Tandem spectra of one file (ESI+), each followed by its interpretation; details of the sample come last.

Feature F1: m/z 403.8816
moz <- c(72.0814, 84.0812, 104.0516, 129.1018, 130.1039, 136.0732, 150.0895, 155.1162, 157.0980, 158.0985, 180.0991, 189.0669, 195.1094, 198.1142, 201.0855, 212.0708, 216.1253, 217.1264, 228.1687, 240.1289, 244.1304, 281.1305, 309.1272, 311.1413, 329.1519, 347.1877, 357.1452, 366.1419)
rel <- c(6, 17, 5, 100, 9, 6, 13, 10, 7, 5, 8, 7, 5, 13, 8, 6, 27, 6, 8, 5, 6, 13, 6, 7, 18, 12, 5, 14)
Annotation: Fragments with one fitting formula: 84.0812 C5H10N+, 72.0814 C4H10N+. Often a marker: 84.0812 (lysine or pipecolate immonium); isomers are possible. No confident formula. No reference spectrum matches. Retention 175 s.

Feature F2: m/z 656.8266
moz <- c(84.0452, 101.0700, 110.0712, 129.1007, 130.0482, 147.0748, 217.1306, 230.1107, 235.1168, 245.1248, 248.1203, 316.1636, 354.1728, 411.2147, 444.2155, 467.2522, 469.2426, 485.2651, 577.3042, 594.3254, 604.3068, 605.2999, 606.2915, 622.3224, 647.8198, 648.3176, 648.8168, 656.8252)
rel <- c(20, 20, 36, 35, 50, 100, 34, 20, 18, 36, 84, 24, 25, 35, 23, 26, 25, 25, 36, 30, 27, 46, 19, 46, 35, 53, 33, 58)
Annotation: Fragments with one fitting formula: 110.0712 C5H8N3+, 84.0452 C4H6NO+. Often a marker: 110.0712 (histidine immonium), 84.0452 (glutamate or glutamine fragment); isomers are possible. No confident formula. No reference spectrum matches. Retention 188 s.

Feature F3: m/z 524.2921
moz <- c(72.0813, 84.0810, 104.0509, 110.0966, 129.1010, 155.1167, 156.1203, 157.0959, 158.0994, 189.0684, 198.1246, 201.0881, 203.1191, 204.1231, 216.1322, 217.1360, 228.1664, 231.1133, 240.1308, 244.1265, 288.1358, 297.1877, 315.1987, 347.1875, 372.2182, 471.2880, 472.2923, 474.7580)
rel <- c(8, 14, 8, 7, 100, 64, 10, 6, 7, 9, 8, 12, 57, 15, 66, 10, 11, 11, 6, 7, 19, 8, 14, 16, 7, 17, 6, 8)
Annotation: Fragments with one fitting formula: 110.0966 C7H12N+, 104.0509 C7H6N+, 84.0810 C5H10N+, 72.0813 C4H10N+. No confident formula. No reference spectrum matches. Retention 173 s.

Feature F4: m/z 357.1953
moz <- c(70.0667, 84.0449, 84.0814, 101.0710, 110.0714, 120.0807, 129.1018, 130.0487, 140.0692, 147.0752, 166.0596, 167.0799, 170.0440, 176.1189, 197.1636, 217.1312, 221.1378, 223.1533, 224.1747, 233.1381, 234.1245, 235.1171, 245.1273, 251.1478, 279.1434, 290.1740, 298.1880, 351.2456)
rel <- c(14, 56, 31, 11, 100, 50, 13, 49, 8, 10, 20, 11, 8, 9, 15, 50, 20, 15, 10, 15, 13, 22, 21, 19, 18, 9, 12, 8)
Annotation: Fragments with one fitting formula: 120.0807 C8H10N+, 110.0714 C5H8N3+, 101.0710 C4H9N2O+, 84.0814 C5H10N+, 84.0449 C4H6NO+. Often a marker: 120.0807 (phenylalanine immonium), 110.0714 (histidine immonium), 84.0814 (lysine or pipecolate immonium); isomers are possible. Candidate ion formulas, none certain: C16H29N4O3S+ (score 0.11, explains 80%). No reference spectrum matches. Retention 171 s.

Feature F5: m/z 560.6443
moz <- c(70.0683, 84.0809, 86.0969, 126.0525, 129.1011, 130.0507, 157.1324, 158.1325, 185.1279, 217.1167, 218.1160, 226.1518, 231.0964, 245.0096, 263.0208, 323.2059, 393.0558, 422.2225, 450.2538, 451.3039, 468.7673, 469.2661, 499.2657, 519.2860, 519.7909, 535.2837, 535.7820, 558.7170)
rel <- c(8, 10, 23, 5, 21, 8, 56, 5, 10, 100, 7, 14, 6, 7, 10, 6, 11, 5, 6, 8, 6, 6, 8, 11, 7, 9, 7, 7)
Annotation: Fragments with one fitting formula: 130.0507 C5H8NO3+, 86.0969 C5H12N+, 84.0809 C5H10N+. Often a marker: 86.0969 (leucine or isoleucine immonium); isomers are possible. No confident formula. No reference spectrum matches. Retention 175 s.

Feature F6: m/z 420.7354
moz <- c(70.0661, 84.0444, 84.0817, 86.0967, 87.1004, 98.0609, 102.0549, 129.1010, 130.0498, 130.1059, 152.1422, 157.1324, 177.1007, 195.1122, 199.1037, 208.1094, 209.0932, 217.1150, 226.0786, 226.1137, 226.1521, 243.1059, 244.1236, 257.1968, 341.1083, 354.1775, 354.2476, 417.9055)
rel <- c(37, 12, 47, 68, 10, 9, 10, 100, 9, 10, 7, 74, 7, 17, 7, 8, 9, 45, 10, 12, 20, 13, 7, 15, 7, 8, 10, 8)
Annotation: Fragments with one fitting formula: 130.0498 C5H8NO3+, 102.0549 C4H8NO2+, 98.0609 C5H8NO+, 86.0967 C5H12N+, 84.0817 C5H10N+, 84.0444 C4H6NO+, 70.0661 C4H8N+. Often a marker: 86.0967 (leucine or isoleucine immonium), 84.0817 (lysine or pipecolate immonium), 70.0661 (proline immonium); isomers are possible. No confident formula. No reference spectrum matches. Retention 174 s.

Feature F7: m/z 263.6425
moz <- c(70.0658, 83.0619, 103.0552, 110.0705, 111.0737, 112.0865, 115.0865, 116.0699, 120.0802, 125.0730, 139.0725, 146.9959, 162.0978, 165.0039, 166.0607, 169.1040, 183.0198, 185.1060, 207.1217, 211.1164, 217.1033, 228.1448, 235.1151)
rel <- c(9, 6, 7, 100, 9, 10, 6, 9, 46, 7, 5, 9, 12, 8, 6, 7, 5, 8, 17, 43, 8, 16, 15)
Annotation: No confident formula. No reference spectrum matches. Retention 180 s.

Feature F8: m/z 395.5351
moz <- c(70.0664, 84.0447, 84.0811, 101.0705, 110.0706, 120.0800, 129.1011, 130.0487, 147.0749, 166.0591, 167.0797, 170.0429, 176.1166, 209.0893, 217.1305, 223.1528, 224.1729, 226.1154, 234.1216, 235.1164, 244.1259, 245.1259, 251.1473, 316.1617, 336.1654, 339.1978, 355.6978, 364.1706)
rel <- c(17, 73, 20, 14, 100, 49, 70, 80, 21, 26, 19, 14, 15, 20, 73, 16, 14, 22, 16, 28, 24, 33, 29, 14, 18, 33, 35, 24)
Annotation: Fragments with one fitting formula: 101.0705 C4H9N2O+, 84.0811 C5H10N+, 84.0447 C4H6NO+, 70.0664 C4H8N+. Often a marker: 84.0811 (lysine or pipecolate immonium), 84.0447 (glutamate or glutamine fragment), 70.0664 (proline immonium); isomers are possible. No confident formula. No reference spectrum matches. Retention 187 s.

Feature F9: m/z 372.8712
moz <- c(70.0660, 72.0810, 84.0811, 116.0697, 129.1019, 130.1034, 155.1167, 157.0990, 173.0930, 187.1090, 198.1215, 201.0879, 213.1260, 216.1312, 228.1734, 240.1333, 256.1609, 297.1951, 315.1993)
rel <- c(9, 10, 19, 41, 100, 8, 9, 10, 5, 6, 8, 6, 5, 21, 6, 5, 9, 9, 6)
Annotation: Fragments with one fitting formula: 84.0811 C5H10N+, 72.0810 C4H10N+, 70.0660 C4H8N+. Often a marker: 84.0811 (lysine or pipecolate immonium); isomers are possible. No confident formula. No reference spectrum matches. Retention 180 s.

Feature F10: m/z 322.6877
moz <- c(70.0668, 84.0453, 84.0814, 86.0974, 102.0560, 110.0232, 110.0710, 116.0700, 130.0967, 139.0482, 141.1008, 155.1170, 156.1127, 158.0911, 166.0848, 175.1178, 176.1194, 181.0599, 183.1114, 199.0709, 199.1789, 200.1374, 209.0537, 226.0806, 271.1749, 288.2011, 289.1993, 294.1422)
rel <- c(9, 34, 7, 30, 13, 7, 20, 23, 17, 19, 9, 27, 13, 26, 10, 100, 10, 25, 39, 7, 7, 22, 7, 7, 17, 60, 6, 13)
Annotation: Fragments with one fitting formula: 110.0710 C5H8N3+, 102.0560 C4H8NO2+, 86.0974 C5H12N+, 84.0814 C5H10N+, 84.0453 C4H6NO+. Often a marker: 110.0710 (histidine immonium), 86.0974 (leucine or isoleucine immonium), 84.0453 (glutamate or glutamine fragment); isomers are possible. No confident formula. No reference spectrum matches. Retention 168 s.

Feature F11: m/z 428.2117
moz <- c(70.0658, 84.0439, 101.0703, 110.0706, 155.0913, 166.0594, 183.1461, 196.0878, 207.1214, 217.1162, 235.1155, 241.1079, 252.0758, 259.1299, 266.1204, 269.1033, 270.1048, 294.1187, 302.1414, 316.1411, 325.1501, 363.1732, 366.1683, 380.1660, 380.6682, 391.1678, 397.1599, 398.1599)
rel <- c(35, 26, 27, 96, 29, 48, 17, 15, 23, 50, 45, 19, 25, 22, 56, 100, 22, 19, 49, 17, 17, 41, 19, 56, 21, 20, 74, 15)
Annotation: Fragments with one fitting formula: 84.0439 C4H6NO+, 70.0658 C4H8N+. Often a marker: 84.0439 (glutamate or glutamine fragment), 70.0658 (proline immonium); isomers are possible. No confident formula. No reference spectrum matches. Retention 186 s.

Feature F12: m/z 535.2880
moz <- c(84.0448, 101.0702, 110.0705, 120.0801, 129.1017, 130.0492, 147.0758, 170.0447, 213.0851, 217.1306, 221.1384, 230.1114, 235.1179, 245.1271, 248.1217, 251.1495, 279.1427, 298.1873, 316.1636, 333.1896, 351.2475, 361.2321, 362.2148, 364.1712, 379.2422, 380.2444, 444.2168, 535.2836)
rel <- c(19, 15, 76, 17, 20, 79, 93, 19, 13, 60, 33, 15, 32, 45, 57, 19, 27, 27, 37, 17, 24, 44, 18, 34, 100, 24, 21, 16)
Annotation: Fragments with one fitting formula: 84.0448 C4H6NO+. Often a marker: 84.0448 (glutamate or glutamine fragment); isomers are possible. No confident formula. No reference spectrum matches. Retention 173 s.

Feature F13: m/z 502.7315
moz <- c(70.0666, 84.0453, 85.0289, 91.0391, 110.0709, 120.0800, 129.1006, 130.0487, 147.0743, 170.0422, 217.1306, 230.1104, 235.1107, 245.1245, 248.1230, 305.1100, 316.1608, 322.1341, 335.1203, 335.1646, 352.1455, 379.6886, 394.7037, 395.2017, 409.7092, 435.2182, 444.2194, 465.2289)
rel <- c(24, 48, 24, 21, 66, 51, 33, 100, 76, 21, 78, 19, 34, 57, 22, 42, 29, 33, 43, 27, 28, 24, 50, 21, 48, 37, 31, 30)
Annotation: Fragments with one fitting formula: 110.0709 C5H8N3+, 91.0391 C3H7O3+, 85.0289 C4H5O2+, 84.0453 C4H6NO+. Often a marker: 110.0709 (histidine immonium), 84.0453 (glutamate or glutamine fragment); isomers are possible. No confident formula. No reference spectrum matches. Retention 185 s.

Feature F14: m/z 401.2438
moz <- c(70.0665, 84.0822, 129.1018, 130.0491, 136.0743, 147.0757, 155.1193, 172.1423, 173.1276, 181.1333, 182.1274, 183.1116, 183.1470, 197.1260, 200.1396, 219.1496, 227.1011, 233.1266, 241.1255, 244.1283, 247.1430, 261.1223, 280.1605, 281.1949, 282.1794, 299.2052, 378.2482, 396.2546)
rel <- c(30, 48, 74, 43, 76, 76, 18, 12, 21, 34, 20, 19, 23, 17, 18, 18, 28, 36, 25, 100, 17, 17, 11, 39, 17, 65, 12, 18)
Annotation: Fragments with one fitting formula: 155.1193 C8H15N2O+. No confident formula. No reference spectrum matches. Retention 167 s.

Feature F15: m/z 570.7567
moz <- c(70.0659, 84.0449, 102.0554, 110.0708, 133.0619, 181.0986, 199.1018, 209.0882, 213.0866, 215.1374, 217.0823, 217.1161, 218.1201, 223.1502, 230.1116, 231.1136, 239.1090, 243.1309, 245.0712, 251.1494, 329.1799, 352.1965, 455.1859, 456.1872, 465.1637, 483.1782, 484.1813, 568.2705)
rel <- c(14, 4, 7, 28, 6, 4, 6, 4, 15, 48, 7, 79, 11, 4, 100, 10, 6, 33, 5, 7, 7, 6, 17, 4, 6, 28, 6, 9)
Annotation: Fragments with one fitting formula: 102.0554 C4H8NO2+, 70.0659 C4H8N+. No confident formula. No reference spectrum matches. Retention 175 s.

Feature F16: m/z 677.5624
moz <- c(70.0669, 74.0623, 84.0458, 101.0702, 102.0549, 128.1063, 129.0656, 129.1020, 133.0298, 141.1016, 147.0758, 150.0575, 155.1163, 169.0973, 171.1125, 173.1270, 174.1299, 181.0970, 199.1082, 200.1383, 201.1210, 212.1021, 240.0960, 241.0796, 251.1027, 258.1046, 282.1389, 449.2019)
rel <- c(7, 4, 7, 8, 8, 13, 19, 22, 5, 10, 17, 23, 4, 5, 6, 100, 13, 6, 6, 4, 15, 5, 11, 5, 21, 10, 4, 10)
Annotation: Fragments with one fitting formula: 129.0656 C5H9N2O2+, 102.0549 C4H8NO2+. No confident formula. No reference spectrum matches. Retention 181 s.

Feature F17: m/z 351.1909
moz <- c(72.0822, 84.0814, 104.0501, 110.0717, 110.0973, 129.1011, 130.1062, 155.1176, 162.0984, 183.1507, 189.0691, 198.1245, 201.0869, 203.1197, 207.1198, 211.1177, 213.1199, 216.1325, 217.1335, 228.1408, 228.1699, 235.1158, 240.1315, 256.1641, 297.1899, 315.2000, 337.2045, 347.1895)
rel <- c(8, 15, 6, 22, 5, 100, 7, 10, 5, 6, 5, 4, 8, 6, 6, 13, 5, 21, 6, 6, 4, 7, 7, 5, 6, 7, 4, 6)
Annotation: Fragments with one fitting formula: 104.0501 C7H6N+, 84.0814 C5H10N+. Often a marker: 84.0814 (lysine or pipecolate immonium); isomers are possible. No confident formula. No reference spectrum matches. Retention 172 s.

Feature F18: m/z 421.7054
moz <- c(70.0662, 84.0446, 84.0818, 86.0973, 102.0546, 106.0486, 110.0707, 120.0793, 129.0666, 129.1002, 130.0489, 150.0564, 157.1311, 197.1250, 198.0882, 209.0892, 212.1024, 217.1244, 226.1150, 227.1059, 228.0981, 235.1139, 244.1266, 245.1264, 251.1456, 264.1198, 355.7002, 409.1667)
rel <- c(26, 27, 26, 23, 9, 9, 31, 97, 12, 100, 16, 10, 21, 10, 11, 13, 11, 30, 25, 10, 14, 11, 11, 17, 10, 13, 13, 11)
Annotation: Fragments with one fitting formula: 102.0546 C4H8NO2+, 86.0973 C5H12N+, 84.0818 C5H10N+, 84.0446 C4H6NO+, 70.0662 C4H8N+. Often a marker: 86.0973 (leucine or isoleucine immonium), 84.0818 (lysine or pipecolate immonium), 84.0446 (glutamate or glutamine fragment); isomers are possible. No confident formula. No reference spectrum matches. Retention 187 s.

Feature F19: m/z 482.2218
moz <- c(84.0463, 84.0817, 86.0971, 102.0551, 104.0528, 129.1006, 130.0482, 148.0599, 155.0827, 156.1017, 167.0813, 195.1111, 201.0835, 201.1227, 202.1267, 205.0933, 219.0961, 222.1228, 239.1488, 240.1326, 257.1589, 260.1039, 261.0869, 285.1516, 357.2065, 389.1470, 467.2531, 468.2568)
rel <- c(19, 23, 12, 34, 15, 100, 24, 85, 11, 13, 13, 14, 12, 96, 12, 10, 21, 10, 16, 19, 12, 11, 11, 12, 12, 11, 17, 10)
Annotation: Fragments with one fitting formula: 102.0551 C4H8NO2+, 86.0971 C5H12N+, 84.0817 C5H10N+. Often a marker: 84.0817 (lysine or pipecolate immonium); isomers are possible. No confident formula. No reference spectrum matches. Retention 180 s.

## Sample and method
Source given for the study: food metagenome
Mass spectrometer: maXis
Study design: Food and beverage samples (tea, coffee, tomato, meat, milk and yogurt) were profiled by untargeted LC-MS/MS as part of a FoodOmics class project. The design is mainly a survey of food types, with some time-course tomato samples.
This injection: material: yogurt; extract: ethanol; method: C18 reversed-phase UHPLC, maXis Impact, positive mode
Dataset: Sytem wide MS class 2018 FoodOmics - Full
